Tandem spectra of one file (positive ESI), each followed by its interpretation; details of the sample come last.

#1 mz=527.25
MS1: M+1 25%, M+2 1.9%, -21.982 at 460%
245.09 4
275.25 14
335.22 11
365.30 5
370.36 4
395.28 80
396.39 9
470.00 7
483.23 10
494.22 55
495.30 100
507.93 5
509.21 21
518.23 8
Best ion formula, uncertain: C24H40NaO11+. The call may need more than this one scan. It comes off at 1356 s. Collision energy 35.

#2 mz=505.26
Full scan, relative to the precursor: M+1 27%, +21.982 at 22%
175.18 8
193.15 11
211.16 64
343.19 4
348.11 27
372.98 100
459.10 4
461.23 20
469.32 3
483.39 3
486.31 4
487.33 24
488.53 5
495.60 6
Best ion formula, uncertain: C25H37N4O7+. The call may need more than this one scan. It comes off at 1357 s. Collision energy 35.

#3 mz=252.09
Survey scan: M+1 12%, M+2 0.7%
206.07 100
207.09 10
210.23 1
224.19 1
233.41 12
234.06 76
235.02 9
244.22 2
Best ion formula, uncertain: C12H14NO5+. The call may need more than this one scan. It comes off at 1363 s. Collision energy 35.

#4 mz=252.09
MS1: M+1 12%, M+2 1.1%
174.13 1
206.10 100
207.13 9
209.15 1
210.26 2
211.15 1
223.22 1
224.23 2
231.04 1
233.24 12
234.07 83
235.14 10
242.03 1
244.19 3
Best ion formula, uncertain: C12H14NO5+. The call may need more than this one scan. It comes off at 1366 s. Collision energy 35.

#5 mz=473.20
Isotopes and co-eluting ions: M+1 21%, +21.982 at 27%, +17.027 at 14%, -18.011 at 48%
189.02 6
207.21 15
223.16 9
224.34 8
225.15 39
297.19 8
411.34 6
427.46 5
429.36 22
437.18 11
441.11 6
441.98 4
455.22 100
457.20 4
Best ion formula, uncertain: C22H33O11+. The call may need more than this one scan. It comes off at 1369 s. Collision energy 35.

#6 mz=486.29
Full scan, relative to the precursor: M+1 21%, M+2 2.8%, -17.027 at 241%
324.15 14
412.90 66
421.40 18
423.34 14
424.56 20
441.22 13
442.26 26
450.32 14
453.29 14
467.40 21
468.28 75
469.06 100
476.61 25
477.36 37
Best ion formula, uncertain: C22H40N5O7+. The call may need more than this one scan. It comes off at 1382 s. Collision energy 35.

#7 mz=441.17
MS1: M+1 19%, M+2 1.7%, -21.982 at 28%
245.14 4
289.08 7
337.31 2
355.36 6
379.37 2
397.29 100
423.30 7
Best ion formula, uncertain: C19H30NaO10+. The call may need more than this one scan. It comes off at 1407 s. Collision energy 35.

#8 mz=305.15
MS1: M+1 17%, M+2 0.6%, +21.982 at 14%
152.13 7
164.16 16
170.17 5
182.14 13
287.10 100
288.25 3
Best ion formula, uncertain: C16H21N2O4+. The call may need more than this one scan. It comes off at 1411 s. Collision energy 35.

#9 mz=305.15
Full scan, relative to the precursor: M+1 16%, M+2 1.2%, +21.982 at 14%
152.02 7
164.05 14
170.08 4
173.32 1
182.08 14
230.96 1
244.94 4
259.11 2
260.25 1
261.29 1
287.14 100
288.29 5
Best ion formula, uncertain: C16H21N2O4+. The call may need more than this one scan. Estimated probability 0.84. It comes off at 1413 s. Collision energy 35.
Candidates for C16H20N2O4 [M+H]+, with the chance of each: CC(=O)N1CCCC1C(=O)NC(Cc1ccccc1)C(=O)O, p=0.20 | CC(=O)NC(Cc1ccccc1)C(=O)N1CCCC1C(=O)O, p=0.04 | something else, p=0.76

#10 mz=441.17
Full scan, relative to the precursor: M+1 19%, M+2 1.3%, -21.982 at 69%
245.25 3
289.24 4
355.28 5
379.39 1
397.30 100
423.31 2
Best ion formula, uncertain: C19H30NaO10+. The call may need more than this one scan. It comes off at 1415 s. Collision energy 35.

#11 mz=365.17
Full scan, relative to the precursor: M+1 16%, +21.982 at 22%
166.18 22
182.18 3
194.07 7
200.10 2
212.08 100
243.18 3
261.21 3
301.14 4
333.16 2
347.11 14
Best ion formula, uncertain: C18H25N2O6+. The call may need more than this one scan. Estimated probability 0.55. It comes off at 1415 s. Collision energy 35.

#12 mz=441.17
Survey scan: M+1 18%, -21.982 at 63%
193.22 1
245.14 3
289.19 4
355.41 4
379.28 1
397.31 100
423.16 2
Best ion formula, uncertain: C19H30NaO10+. The call may need more than this one scan. It comes off at 1418 s. Collision energy 35.

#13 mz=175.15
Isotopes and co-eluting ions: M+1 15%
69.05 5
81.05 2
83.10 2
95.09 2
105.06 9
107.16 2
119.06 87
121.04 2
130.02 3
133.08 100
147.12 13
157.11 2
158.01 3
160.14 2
Best ion formula, uncertain: C13H19+. The call may need more than this one scan. It comes off at 1437 s. Collision energy 35.

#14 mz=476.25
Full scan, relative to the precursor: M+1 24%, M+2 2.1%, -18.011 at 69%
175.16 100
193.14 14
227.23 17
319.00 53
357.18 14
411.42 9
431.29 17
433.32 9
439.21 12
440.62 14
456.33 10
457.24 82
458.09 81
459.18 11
Best ion formula, uncertain: C22H38NO10+. The call may need more than this one scan. It comes off at 1438 s. Collision energy 35.

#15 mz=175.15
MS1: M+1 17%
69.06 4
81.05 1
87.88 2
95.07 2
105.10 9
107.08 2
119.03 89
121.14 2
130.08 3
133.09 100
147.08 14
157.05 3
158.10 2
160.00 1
Best ion formula, uncertain: C13H19+. The call may need more than this one scan. It comes off at 1439 s. Collision energy 35.

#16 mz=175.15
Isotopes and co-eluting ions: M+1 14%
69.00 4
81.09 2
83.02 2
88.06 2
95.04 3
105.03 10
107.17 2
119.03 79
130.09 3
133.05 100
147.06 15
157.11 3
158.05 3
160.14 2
Best ion formula, uncertain: C13H19+. The call may need more than this one scan. It comes off at 1441 s. Collision energy 35.

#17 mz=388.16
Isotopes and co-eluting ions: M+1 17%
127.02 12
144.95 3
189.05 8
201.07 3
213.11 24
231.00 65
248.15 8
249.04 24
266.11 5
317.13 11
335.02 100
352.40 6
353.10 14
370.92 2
Best ion formula, uncertain: C17H26NO9+. The call may need more than this one scan. It comes off at 1444 s. Collision energy 35.

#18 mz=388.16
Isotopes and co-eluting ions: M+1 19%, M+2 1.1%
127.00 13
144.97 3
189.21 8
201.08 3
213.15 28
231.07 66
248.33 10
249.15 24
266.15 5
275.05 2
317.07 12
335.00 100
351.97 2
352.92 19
Best ion formula, uncertain: C17H26NO9+. The call may need more than this one scan. It comes off at 1445 s. Collision energy 35.

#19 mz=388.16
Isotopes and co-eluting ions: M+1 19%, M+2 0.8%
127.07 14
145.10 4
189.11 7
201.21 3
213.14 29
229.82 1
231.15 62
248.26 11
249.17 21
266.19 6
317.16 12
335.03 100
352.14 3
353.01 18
Best ion formula, uncertain: C17H26NO9+. The call may need more than this one scan. It comes off at 1447 s. Collision energy 35.

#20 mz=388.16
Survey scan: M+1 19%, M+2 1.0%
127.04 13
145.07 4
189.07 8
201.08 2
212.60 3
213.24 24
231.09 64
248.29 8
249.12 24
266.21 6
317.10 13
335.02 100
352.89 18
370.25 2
Best ion formula, uncertain: C17H26NO9+. The call may need more than this one scan. It comes off at 1452 s. Collision energy 35.

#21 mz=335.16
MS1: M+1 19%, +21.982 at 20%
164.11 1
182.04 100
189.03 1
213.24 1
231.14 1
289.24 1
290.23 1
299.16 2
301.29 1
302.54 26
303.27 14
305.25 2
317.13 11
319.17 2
Best ion formula, uncertain: C17H23N2O5+. The call may need more than this one scan. It comes off at 1452 s. Collision energy 35.

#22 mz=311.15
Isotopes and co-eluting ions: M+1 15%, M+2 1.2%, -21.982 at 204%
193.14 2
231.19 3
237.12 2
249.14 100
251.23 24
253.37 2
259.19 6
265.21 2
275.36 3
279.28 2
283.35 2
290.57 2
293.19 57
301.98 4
Best ion formula, uncertain: C16H23O6+. The call may need more than this one scan. It comes off at 1456 s. Collision energy 35.

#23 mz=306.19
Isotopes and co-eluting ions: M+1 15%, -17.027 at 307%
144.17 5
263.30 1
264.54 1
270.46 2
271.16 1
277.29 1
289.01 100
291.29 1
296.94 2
Best ion formula, uncertain: C14H28NO6+. The call may need more than this one scan. It comes off at 1456 s. Collision energy 35.

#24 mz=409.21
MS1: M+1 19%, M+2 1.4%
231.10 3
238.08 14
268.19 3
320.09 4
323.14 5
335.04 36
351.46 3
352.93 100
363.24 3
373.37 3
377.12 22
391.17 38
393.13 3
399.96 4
Best ion formula, uncertain: C19H29N4O6+. The call may need more than this one scan. It comes off at 1482 s. Collision energy 35.

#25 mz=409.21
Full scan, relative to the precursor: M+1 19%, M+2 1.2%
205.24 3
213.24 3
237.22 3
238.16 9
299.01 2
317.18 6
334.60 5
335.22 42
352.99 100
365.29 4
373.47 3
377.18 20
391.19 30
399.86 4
Best ion formula, uncertain: C19H29N4O6+. The call may need more than this one scan. It comes off at 1486 s. Collision energy 35.

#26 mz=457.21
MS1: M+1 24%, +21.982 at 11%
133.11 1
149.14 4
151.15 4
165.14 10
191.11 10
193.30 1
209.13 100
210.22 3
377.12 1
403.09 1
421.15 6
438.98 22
Best ion formula, uncertain: C22H33O10+. The call may need more than this one scan. Estimated probability 0.52. It comes off at 1488 s. Collision energy 35.

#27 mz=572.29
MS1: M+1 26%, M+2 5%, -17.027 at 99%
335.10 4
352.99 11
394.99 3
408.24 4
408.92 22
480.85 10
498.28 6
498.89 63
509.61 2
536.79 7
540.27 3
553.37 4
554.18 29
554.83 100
Best ion formula, uncertain: C25H42N5O10+. The call may need more than this one scan. It comes off at 1488 s. Collision energy 35.

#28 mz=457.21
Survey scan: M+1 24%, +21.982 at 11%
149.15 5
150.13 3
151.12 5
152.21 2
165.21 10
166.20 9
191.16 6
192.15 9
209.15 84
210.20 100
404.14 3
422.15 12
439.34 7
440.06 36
Best ion formula, uncertain: C22H33O10+. The call may need more than this one scan. It comes off at 1489 s. Collision energy 35.

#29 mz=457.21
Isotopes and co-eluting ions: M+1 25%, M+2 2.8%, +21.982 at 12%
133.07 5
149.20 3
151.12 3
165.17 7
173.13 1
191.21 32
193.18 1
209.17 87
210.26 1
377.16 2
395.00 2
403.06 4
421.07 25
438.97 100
Best ion formula, uncertain: C22H33O10+. The call may need more than this one scan. It comes off at 1490 s. Collision energy 35.

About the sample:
Listed for the study as a whole: Medicago truncatula, blank sample
Mass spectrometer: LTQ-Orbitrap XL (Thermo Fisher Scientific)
Sample: organism: Medicago truncatula; tissue: shoot; cultivar: Jemalong A17
Data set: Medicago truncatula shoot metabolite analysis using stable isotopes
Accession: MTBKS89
